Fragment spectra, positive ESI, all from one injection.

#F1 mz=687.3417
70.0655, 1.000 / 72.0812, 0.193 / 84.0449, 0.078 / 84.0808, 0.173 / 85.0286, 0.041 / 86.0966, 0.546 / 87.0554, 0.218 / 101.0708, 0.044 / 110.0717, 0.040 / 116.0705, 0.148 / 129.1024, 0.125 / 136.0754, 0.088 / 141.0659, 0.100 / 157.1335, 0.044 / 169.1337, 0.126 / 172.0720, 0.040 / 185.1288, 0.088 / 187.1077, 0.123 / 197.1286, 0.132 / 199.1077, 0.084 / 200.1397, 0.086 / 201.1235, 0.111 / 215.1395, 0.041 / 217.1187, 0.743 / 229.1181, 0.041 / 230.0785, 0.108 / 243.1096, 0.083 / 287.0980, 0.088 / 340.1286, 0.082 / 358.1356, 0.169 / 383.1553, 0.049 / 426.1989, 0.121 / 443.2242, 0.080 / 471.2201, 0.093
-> Fragments with one fitting formula: 141.0659 C6H9N2O2+, 116.0705 C5H10NO2+, 87.0554 C3H7N2O+, 86.0966 C5H12N+, 84.0808 C5H10N+, 84.0449 C4H6NO+, 72.0812 C4H10N+, 70.0655 C4H8N+. No confident formula. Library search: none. Elutes at 1.7 min.

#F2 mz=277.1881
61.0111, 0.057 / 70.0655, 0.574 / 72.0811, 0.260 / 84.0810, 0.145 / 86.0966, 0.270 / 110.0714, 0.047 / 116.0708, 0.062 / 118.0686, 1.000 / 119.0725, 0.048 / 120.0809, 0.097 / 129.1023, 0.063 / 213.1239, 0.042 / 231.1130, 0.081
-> Fragments with one fitting formula: 116.0708 C5H10NO2+, 86.0966 C5H12N+, 84.0810 C5H10N+, 72.0811 C4H10N+, 70.0655 C4H8N+. No confident formula. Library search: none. Elutes at 1.7 min.

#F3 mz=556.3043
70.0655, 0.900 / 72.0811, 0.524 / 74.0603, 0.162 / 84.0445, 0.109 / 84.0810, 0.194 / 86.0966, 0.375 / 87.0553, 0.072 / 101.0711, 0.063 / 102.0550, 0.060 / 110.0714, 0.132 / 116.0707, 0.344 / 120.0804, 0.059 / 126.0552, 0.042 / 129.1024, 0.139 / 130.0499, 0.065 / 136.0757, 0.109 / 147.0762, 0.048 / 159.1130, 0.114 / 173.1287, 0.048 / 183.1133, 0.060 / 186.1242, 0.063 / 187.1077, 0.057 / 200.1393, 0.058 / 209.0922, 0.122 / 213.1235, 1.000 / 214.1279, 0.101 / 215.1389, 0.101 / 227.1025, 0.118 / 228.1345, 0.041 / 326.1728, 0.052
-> Fragments with one fitting formula: 130.0499 C5H8NO3+, 116.0707 C5H10NO2+, 102.0550 C4H8NO2+, 101.0711 C4H9N2O+, 87.0553 C3H7N2O+, 86.0966 C5H12N+, 84.0810 C5H10N+, 84.0445 C4H6NO+, 74.0603 C3H8NO+, 72.0811 C4H10N+, 70.0655 C4H8N+. No confident formula. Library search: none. Elutes at 1.9 min.

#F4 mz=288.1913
55.0547, 0.071 (C4H7+) / 69.0702, 0.060 (C5H9+) / 70.0655, 0.373 (C4H8N+) / 72.0811, 1.000 (C4H10N+) / 84.0447, 0.071 (C4H6NO+) / 84.0810, 0.367 (C5H10N+) / 86.0966, 0.925 (C5H12N+) / 87.0998, 0.083 / 110.0715, 0.115 (C5H8N3+) / 116.0708, 0.170 (C5H10NO2+) / 120.0808, 0.182 / 128.0706, 0.072 (C6H10NO2+) / 129.1023, 0.270 (C6H13N2O+) / 130.0654, 0.125 (C9H8N+) / 130.0863, 0.094 (C6H12NO2+) / 130.1226, 0.122 (C7H16NO+) / 132.1020, 0.195 (C6H14NO2+) / 140.0704, 0.056 (C7H10NO2+) / 143.1180, 0.174 (C7H15N2O+) / 144.0809, 0.126 (C10H10N+) / 156.0811, 0.067 (C11H10N+) / 157.0974, 0.174 (C7H13N2O2+) / 168.0806, 0.057 / 170.0965, 0.381 (C12H12N+) / 180.0808, 0.105 / 188.0706, 0.103 / 189.1235, 0.215 (C8H17N2O3+ (loss of C5H9NO)) / 198.0914, 0.050 / 210.0919, 0.093 / 215.1395, 0.052 (C10H19N2O3+ (loss of C3H7NO)) / 216.1023, 0.860 / 226.0873, 0.086 / 229.0973, 0.104 / 272.0916, 0.376 / 272.1859, 0.057 / 274.0385, 0.053
-> Likely formula C13H25N3O4 ([M+H]+, ion C13H26N3O4+). Another ion of the same compound would help confirm this. Confidence 0.75. Elutes at 1.9 min.

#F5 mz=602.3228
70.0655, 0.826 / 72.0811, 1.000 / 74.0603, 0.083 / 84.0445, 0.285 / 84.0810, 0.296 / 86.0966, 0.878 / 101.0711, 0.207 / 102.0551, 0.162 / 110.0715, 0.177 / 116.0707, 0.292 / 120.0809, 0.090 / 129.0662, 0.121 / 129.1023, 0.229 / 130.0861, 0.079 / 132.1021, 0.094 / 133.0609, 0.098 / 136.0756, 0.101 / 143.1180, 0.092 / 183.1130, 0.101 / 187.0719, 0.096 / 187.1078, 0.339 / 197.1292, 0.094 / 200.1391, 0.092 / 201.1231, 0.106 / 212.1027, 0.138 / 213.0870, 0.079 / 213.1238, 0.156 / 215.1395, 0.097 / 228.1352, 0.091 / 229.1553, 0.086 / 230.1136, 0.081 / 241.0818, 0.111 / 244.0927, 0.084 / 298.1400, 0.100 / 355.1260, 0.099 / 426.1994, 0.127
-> Fragments with one fitting formula: 116.0707 C5H10NO2+, 102.0551 C4H8NO2+, 101.0711 C4H9N2O+, 86.0966 C5H12N+, 84.0810 C5H10N+, 84.0445 C4H6NO+, 74.0603 C3H8NO+, 72.0811 C4H10N+, 70.0655 C4H8N+. No confident formula. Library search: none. Elutes at 1.9 min.

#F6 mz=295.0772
55.0549, 0.047 (C4H7+) / 56.0500, 0.035 (C3H6N+) / 58.9955, 0.099 (C2H3S+) / 60.0448, 0.035 (C2H6NO+) / 69.0703, 0.034 (C5H9+) / 70.0655, 0.202 (C4H8N+) / 72.0811, 0.506 (C4H10N+) / 73.0844, 0.031 / 84.0446, 0.042 (C4H6NO+) / 84.0810, 0.292 (C5H10N+) / 86.0060, 0.026 (C3H4NS+) / 86.0966, 0.421 (C5H12N+) / 86.9902, 0.092 (C3H3OS+) / 88.0394, 0.034 (C3H6NO2+) / 102.0551, 0.029 (C4H8NO2+) / 108.0114, 0.328 (C2H6NO2S+) / 110.0714, 0.039 / 116.0706, 0.074 (C5H10NO2+) / 120.0809, 0.251 / 126.0221, 0.424 (C2H8NO3S+) / 129.1024, 0.193 (C6H13N2O+) / 130.0863, 0.043 (C6H12NO2+) / 136.0761, 0.090 (C8H10NO+) / 142.0688, 0.216 (C7H12NS+) / 143.1181, 0.026 (C7H15N2O+) / 147.1129, 0.034 (C6H15N2O2+) / 166.0863, 0.038 (C9H12NO2+) / 180.1015, 0.047 (C10H14NO2+) / 185.1648, 0.032 / 193.9944, 0.062 (C5H8NO3S2+) / 201.1233, 0.029 (C9H17N2O3+ (loss of CH2OS2)) / 212.0048, 0.646 (C5H10NO4S2+ (loss of C5H9N)) / 213.0079, 0.049 / 226.1188, 0.034 / 235.1082, 0.029 / 295.0777, 1.000 (precursor)
-> Likely formula C10H18N2O4S2 ([M+H]+, ion C10H19N2O4S2+). Likely class: Carboxylic acids and derivatives. Confidence 0.77. Elutes at 2.0 min.
Ranked candidates for C10H18N2O4S2 [M+H]+: CCC(C)C1=NC(C(=O)NCCS(=O)(=O)O)CS1: 0.48; not listed: 0.52

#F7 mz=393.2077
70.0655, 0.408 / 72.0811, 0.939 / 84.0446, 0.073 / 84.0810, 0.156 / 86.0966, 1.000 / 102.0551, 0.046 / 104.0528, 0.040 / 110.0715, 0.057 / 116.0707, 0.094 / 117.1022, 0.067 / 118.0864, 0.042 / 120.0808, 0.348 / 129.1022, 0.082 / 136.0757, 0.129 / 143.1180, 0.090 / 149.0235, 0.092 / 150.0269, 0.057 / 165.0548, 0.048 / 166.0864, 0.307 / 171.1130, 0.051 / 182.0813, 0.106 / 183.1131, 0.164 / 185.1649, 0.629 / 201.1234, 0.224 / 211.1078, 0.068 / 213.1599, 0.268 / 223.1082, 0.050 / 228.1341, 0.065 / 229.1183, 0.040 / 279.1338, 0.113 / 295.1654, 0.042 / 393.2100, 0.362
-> Fragments with one fitting formula: 117.1022 C5H13N2O+, 116.0707 C5H10NO2+, 86.0966 C5H12N+, 84.0810 C5H10N+, 84.0446 C4H6NO+, 72.0811 C4H10N+, 70.0655 C4H8N+. No confident formula. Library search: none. Elutes at 2.0 min.

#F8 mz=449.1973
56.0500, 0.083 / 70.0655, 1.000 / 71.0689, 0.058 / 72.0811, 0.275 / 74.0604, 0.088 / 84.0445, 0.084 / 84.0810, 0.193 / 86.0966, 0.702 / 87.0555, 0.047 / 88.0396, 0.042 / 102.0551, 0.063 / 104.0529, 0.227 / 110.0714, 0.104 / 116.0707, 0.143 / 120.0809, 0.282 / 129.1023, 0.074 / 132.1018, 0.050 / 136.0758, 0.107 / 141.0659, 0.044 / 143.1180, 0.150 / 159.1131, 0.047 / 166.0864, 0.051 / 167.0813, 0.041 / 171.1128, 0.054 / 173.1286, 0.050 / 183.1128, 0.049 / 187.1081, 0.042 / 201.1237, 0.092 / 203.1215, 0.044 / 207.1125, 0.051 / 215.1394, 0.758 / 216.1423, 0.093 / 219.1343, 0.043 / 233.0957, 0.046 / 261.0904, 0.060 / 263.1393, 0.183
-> Fragments with one fitting formula: 116.0707 C5H10NO2+, 102.0551 C4H8NO2+, 86.0966 C5H12N+, 84.0810 C5H10N+, 84.0445 C4H6NO+, 74.0604 C3H8NO+, 72.0811 C4H10N+, 70.0655 C4H8N+, 56.0500 C3H6N+. No confident formula. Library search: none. Elutes at 2.1 min.

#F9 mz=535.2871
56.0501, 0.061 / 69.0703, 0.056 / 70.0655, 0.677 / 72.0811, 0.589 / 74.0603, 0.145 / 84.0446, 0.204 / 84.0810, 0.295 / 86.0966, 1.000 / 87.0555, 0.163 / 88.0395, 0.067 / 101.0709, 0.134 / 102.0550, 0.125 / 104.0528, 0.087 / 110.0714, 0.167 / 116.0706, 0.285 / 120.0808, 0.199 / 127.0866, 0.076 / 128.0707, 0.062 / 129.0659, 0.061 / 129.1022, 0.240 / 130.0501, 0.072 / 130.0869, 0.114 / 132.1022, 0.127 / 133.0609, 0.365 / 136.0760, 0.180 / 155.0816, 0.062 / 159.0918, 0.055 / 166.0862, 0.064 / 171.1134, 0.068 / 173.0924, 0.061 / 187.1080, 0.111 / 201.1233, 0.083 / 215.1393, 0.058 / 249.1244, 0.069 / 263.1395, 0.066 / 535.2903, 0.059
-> Fragments with one fitting formula: 159.0918 C10H11N2+, 130.0869 C6H12NO2+, 130.0501 C5H8NO3+, 129.0659 C5H9N2O2+, 116.0706 C5H10NO2+, 102.0550 C4H8NO2+, 101.0709 C4H9N2O+, 88.0395 C3H6NO2+, 87.0555 C3H7N2O+, 86.0966 C5H12N+, 84.0810 C5H10N+, 84.0446 C4H6NO+, 74.0603 C3H8NO+, 72.0811 C4H10N+, 70.0655 C4H8N+, 69.0703 C5H9+, 56.0501 C3H6N+. Candidate ion formulas, none certain: C24H43N2O11+ (93% of fragment height). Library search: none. Elutes at 2.1 min.

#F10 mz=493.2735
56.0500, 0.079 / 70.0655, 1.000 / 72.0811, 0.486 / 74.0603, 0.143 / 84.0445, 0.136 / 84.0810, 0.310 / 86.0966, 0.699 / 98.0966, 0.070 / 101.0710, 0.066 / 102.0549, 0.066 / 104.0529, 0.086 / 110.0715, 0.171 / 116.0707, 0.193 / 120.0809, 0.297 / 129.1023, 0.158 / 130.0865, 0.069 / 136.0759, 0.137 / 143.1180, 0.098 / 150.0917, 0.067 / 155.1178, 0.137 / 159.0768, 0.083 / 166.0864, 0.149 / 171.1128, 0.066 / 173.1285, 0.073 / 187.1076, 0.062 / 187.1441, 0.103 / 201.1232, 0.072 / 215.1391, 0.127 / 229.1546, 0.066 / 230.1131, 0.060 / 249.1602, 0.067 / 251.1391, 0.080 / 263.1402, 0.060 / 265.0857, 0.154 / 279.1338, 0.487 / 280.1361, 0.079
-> Fragments with one fitting formula: 116.0707 C5H10NO2+, 102.0549 C4H8NO2+, 101.0710 C4H9N2O+, 98.0966 C6H12N+, 86.0966 C5H12N+, 84.0810 C5H10N+, 84.0445 C4H6NO+, 74.0603 C3H8NO+, 72.0811 C4H10N+, 70.0655 C4H8N+, 56.0500 C3H6N+. Candidate ion formulas, none certain: C26H41N2O5S+ (96% of fragment height). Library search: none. Elutes at 2.1 min.

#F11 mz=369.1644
70.0655, 0.251 (C4H8N+) / 72.0811, 0.137 (C4H10N+) / 84.0810, 0.225 (C5H10N+) / 86.0966, 0.312 (C5H12N+) / 110.0714, 0.107 / 116.0708, 0.106 (C5H10NO2+) / 120.0809, 0.272 / 129.1023, 0.130 (C6H13N2O+) / 130.0865, 0.043 (C6H12NO2+) / 136.0757, 0.130 (C8H10NO+) / 181.0496, 1.000 (C9H9O4+) / 182.0531, 0.084 / 188.0701, 0.056 (C11H10NO2+) / 189.1237, 0.083 (C8H17N2O3+) / 255.1319, 0.057 / 264.1236, 0.055 (C14H18NO4+) / 352.2494, 0.075
-> Tentative composition C17H25N2O7+. This spectrum alone may not be enough to confirm it. Confidence 0.50. Elutes at 2.2 min.

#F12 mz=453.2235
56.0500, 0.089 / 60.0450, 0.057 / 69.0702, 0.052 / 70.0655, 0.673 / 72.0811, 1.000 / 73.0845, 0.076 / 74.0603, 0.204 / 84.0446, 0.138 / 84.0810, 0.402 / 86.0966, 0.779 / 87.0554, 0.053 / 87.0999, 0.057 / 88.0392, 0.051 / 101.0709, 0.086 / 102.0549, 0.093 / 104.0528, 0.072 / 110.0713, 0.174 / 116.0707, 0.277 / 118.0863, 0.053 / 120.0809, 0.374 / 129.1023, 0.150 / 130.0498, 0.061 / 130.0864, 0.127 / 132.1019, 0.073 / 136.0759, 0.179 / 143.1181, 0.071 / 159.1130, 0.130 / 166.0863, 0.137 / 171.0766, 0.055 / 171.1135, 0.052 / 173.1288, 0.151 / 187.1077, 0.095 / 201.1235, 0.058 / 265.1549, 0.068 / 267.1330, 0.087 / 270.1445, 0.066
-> Fragments with one fitting formula: 130.0498 C5H8NO3+, 118.0863 C5H12NO2+, 116.0707 C5H10NO2+, 102.0549 C4H8NO2+, 101.0709 C4H9N2O+, 88.0392 C3H6NO2+, 87.0554 C3H7N2O+, 86.0966 C5H12N+, 84.0810 C5H10N+, 84.0446 C4H6NO+, 74.0603 C3H8NO+, 72.0811 C4H10N+, 70.0655 C4H8N+, 69.0702 C5H9+, 60.0450 C2H6NO+, 56.0500 C3H6N+. Candidate ion formulas, none certain: C22H33N2O8+ (96% of fragment height). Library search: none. Elutes at 2.2 min.

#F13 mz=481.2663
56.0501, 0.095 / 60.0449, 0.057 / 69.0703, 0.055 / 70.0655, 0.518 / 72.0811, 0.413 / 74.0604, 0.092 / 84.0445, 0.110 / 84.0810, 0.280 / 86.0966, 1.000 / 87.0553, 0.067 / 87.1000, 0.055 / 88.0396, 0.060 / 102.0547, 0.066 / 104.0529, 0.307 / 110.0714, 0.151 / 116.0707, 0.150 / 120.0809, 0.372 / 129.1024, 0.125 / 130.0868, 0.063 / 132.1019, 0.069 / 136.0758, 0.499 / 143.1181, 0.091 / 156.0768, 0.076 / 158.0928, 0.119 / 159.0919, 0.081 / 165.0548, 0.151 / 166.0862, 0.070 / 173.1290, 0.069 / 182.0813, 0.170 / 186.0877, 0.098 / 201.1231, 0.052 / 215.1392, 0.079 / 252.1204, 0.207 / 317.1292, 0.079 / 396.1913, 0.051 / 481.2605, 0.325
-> Fragments with one fitting formula: 159.0919 C10H11N2+, 130.0868 C6H12NO2+, 116.0707 C5H10NO2+, 102.0547 C4H8NO2+, 88.0396 C3H6NO2+, 87.0553 C3H7N2O+, 86.0966 C5H12N+, 84.0810 C5H10N+, 84.0445 C4H6NO+, 74.0604 C3H8NO+, 72.0811 C4H10N+, 70.0655 C4H8N+, 69.0703 C5H9+, 60.0449 C2H6NO+, 56.0501 C3H6N+. No confident formula. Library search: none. Elutes at 2.3 min.

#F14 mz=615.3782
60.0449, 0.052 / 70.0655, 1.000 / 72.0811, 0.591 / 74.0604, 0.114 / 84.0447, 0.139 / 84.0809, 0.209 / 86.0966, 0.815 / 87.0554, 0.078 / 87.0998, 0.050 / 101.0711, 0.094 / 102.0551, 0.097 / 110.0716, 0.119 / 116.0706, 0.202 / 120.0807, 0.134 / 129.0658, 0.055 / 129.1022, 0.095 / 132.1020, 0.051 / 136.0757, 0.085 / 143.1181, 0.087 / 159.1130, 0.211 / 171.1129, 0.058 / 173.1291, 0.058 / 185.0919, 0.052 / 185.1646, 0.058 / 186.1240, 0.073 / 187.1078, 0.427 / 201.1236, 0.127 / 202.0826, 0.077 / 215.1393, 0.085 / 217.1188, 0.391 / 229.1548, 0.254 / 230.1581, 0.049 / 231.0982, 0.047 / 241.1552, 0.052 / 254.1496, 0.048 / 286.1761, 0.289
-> Fragments with one fitting formula: 129.0658 C5H9N2O2+, 116.0706 C5H10NO2+, 102.0551 C4H8NO2+, 101.0711 C4H9N2O+, 87.0554 C3H7N2O+, 86.0966 C5H12N+, 84.0809 C5H10N+, 84.0447 C4H6NO+, 74.0604 C3H8NO+, 72.0811 C4H10N+, 70.0655 C4H8N+, 60.0449 C2H6NO+. No confident formula. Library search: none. Elutes at 2.4 min.

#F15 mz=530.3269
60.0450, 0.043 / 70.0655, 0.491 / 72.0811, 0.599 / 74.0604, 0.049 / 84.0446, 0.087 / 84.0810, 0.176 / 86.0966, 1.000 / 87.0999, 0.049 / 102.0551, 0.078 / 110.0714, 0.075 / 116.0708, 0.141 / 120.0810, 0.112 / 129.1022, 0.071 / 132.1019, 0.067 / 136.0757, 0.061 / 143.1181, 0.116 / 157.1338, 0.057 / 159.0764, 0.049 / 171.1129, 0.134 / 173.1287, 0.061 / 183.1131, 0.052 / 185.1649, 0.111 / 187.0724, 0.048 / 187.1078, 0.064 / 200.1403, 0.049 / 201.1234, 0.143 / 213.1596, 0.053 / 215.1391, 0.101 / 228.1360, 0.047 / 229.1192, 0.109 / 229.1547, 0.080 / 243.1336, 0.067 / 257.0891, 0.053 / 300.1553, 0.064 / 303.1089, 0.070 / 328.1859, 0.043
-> Fragments with one fitting formula: 116.0708 C5H10NO2+, 102.0551 C4H8NO2+, 86.0966 C5H12N+, 84.0810 C5H10N+, 84.0446 C4H6NO+, 72.0811 C4H10N+, 70.0655 C4H8N+. No confident formula. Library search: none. Elutes at 2.4 min.

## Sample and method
Organism: Mus musculus
Acquired on: QExactive
Preparation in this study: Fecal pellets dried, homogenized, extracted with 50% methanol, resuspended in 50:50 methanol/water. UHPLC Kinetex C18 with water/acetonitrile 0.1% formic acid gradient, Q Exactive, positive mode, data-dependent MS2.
Study design: Male DBA/2J mice were treated chronically with paroxetine, an SSRI antidepressant, or vehicle for two weeks. Fecal pellets were collected after 1 and 2 weeks to test how the drug changes the fecal metabolome, especially bile acids.
Time: 1 week
Strain: DBA/2J
Material: feces
Study: Mouse Paroxetine administration
